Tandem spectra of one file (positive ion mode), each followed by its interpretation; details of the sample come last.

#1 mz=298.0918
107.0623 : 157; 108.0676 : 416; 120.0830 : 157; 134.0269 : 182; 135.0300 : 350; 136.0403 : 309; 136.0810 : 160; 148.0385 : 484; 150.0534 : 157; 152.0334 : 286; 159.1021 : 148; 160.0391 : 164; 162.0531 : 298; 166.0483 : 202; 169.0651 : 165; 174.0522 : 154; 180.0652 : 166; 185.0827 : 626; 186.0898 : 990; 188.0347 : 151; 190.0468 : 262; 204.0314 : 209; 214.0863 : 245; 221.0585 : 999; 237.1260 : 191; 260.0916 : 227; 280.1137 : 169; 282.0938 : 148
Mass differences fit C5H8O4 to 166.0483, C6H10O4 to 152.0334. Fragments with one fitting formula: 159.1021 C8H15O3+. Eluted at 0.7 min.

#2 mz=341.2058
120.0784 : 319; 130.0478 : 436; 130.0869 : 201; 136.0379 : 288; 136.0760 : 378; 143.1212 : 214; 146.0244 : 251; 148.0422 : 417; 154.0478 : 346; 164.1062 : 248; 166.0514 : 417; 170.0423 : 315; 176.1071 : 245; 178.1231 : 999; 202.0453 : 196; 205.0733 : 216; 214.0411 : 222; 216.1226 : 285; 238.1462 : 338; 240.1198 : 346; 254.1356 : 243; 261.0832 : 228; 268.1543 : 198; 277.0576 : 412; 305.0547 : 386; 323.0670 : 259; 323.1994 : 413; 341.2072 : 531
Fragments with one fitting formula: 130.0869 C6H12NO2+. Eluted at 0.9 min.

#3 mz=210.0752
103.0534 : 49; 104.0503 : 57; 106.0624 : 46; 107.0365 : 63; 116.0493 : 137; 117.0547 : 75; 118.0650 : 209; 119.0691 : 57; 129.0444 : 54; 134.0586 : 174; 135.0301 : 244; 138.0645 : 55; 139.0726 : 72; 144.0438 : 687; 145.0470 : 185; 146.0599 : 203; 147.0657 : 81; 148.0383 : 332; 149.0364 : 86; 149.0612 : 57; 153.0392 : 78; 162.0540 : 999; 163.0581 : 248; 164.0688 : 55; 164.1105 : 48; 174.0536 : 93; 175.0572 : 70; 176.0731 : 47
Ion C10H12NO4+, likely [M+H]+ of C10H11NO4; structure open. Eluted at 1.0 min.
Annotated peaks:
- 103.0534: C8H7+
- 104.0503: C7H6N+
- 116.0493: C8H6N+ loss of C2H6O4
- 117.0547: C5H9O3+ loss of C5H3NO
- 118.0650: C8H8N+ loss of C2H4O4
- 135.0301: C7H5NO2+•
- 144.0438: C9H6NO+ loss of CH6O3
- 146.0599: C9H8NO+ loss of CH2O2 + H2O
- 148.0383: C8H6NO2+ loss of C2H6O2
- 162.0540: C9H8NO2+ loss of CH4O2
- 174.0536: C10H8NO2+ loss of 2 H2O

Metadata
Species: Homo sapiens
MS platform: maXis
Study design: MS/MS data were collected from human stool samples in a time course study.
Sample metadata: material: stool; method: maXis instrument, MS/MS
Study: Human Stool Study from Human Stool
Keywords: Human, Time Course, Stool
Repository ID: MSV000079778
